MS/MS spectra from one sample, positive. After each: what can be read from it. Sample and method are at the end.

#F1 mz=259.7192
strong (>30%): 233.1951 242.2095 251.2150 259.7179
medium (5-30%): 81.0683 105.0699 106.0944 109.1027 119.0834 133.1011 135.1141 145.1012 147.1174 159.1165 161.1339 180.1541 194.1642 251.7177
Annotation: No confident match or formula. RT 3.1 min.

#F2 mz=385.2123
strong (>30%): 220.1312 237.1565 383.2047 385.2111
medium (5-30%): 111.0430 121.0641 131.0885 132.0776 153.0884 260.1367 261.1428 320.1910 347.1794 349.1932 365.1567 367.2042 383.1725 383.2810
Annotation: Best ion formula, uncertain: C22H29N2O4+. A better scan would help confirm this. RT 3.1 min.

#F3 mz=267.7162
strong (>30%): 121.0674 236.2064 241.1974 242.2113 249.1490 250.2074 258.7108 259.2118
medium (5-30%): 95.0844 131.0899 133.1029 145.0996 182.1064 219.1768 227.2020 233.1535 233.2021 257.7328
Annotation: Unassigned. RT 3.1 min.

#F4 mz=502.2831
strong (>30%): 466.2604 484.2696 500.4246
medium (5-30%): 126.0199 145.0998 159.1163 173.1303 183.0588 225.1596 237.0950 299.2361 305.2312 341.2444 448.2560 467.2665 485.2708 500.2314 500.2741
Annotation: Best ion formula, uncertain: C25H44NO7S+. RT 3.1 min.
Candidates for C25H43NO7S [M+H]+, with the chance of each: CC(CC(=O)NCCS(=O)(=O)O)C1CCC2C3C(O)CC4CC(O)CCC4(C)C3CC(O)C12C, p=0.13; COC(=O)CCC(C)C1CCC2C3C(NS(=O)(=O)O)C(O)C4CC(O)CCC4(C)C3CCC12C, p=0.04; not listed, p=0.83
Assigned peaks: 145.0998 C11H13+; 159.1163 C12H15+; 237.0950 C9H17O7+; 299.2361 C21H31O+; 305.2312 C16H33O5+ (C9H11NO2S lost); 341.2444 C23H33O2+ (C2H11NO5S lost); 466.2604 C25H40NO5S+ (2 H2O lost); 484.2696 C25H42NO6S+ (H2O lost)

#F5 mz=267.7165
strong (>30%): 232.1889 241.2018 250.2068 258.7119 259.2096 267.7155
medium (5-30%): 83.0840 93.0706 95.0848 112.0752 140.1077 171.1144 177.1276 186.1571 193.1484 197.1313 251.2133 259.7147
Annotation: Unassigned. RT 3.1 min.

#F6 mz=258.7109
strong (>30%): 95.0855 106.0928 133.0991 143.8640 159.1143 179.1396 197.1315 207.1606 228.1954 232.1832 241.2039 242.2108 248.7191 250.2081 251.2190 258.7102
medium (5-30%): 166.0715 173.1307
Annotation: Unknown. RT 3.1 min.

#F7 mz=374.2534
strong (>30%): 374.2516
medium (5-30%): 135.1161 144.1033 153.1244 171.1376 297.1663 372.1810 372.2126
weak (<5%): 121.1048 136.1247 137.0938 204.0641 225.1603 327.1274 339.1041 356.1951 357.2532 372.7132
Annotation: By mass alone: 171.1376 C10H19O2+, 135.1161 C10H15+. RT 3.1 min.

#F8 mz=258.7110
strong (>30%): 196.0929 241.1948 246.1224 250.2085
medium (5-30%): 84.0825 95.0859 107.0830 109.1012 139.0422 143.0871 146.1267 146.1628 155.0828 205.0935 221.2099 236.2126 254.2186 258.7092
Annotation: No annotation. RT 3.2 min.

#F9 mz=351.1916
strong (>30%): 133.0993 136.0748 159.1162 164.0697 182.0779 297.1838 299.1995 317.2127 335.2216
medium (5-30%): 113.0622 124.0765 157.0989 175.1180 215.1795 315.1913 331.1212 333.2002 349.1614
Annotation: Best ion formula, uncertain: C18H27N2O5+. A better scan would help confirm this. RT 3.2 min.

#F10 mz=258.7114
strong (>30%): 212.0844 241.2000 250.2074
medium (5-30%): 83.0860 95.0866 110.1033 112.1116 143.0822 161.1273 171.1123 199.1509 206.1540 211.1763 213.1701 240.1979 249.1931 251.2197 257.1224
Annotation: No annotation. RT 3.2 min.

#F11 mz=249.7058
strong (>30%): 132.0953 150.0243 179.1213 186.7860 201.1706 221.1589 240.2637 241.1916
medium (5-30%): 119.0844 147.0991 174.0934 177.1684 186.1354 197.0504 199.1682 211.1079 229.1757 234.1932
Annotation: Unknown. RT 3.2 min.

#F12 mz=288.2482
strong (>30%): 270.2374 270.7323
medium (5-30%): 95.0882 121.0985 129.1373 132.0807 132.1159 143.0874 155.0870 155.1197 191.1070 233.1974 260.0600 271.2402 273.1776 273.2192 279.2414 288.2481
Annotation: Precursor loses H2O to 270.2374. RT 3.3 min.

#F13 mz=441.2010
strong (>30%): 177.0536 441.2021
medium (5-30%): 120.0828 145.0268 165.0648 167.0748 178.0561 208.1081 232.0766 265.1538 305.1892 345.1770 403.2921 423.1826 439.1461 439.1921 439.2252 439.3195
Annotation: Likely Diferuloyl putrescine, COc1cc(C=CC(=O)NCCCCNC(=O)C=Cc2ccc(O)c(OC)c2)ccc1O or a close isomer (C24H28N2O6, [M+H]+). Likely class: Cinnamic acids and derivatives. RT 3.3 min.
Candidates for C24H28N2O6 [M+H]+, with the chance of each: Diferuloyl putrescine, COc1cc(C=CC(=O)NCCCCNC(=O)C=Cc2ccc(O)c(OC)c2)ccc1O, p=0.43; not listed, p=0.57
Assigned peaks: 145.0268 C9H5O2+; 165.0648 C8H9N2O2+; 177.0536 C10H9O3+; 265.1538 C14H21N2O3+ (C10H8O3 lost); 305.1892 C22H25O+ (C2H4N2O5 lost); 441.2021 precursor

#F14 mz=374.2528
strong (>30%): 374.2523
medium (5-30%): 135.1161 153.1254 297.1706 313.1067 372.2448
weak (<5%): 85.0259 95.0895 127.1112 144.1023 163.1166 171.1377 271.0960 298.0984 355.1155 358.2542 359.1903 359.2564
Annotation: By mass alone: 171.1377 C10H19O2+, 135.1161 C10H15+, 127.1112 C8H15O+. RT 3.3 min.

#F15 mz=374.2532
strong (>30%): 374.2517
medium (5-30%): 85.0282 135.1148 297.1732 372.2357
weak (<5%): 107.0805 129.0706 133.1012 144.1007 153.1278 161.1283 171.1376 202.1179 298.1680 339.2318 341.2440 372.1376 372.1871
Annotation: By mass alone: 171.1376 C10H19O2+, 133.1012 C10H13+, 107.0805 C3H11N2O2+, 85.0282 C4H5O2+. RT 3.3 min.

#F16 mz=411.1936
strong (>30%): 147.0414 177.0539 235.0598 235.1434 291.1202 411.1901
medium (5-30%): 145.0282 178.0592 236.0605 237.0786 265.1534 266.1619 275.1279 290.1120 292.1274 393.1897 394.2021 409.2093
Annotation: Not annotated. RT 3.4 min.

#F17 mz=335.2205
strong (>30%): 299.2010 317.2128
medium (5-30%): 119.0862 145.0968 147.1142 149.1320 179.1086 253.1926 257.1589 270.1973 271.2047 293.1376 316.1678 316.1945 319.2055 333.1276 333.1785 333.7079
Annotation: Likely formula C20H30O4 ([M+H]+, ion C20H31O4+). Some main peaks are unassigned, so the spectrum may be mixed. RT 3.4 min.

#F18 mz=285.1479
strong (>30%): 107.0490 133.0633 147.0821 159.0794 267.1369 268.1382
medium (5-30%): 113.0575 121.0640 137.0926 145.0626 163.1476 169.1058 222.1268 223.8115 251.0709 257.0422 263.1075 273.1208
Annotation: Ion formula C18H21O3+; adduct and structure open. Some main peaks are unassigned, so the spectrum may be mixed. RT 3.4 min.

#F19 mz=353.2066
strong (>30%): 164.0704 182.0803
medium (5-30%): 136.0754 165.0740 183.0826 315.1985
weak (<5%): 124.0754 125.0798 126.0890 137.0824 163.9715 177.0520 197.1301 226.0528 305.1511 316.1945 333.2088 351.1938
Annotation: Best ion formula, uncertain: C18H29N2O5+. RT 3.4 min.
Assigned peaks: 124.0754 C7H10NO+; 136.0754 C8H10NO+; 164.0704 C9H10NO2+ (C9H19NO3 lost); 182.0803 C9H12NO3+ (C9H17NO2 lost)

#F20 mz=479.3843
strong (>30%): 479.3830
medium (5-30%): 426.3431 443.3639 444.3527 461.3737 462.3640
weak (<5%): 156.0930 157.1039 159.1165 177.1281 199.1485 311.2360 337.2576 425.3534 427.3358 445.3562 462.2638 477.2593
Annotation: Best ion formula, uncertain: C28H51N2O4+. RT 3.4 min.

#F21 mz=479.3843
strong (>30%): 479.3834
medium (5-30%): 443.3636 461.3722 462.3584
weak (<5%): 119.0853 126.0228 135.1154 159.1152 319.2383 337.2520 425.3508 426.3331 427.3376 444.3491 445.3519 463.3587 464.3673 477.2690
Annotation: Best ion formula, uncertain: C28H51N2O4+. A better scan would help confirm this. RT 3.4 min.

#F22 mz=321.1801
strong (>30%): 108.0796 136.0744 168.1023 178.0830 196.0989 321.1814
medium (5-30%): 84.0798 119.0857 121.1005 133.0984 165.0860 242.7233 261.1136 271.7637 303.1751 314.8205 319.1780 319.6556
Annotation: By mass alone: 121.1005 C9H13+, 119.0857 C9H11+, 108.0796 C7H10N+, 84.0798 C5H10N+. Possible markers: 84.0798 (lysine or pipecolate immonium). RT 3.5 min.

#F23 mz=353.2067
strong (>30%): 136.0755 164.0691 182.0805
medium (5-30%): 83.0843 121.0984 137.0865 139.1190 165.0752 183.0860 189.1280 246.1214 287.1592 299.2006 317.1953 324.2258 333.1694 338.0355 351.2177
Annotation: Best ion formula, uncertain: C18H29N2O5+. A better scan would help confirm this. RT 3.5 min.
Assigned peaks: 83.0843 C6H11+; 136.0755 C8H10NO+; 164.0691 C9H10NO2+ (C9H19NO3 lost); 182.0805 C9H12NO3+ (C9H17NO2 lost); 287.1592 C13H23N2O5+ (C5H6 lost)

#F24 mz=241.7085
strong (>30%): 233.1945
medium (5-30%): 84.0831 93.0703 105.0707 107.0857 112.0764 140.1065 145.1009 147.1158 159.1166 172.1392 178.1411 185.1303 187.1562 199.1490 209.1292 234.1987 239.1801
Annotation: No annotation. RT 3.6 min.

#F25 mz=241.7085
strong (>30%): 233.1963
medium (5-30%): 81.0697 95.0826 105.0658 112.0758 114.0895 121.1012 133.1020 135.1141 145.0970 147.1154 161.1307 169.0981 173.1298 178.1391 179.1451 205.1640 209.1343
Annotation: Unassigned. RT 3.6 min.

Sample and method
Species: Mus musculus
MS platform: maXis
Preparation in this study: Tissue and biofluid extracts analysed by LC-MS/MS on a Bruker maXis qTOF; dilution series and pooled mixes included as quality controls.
Material: feces
Treatment: saline, Streptococcus
Title: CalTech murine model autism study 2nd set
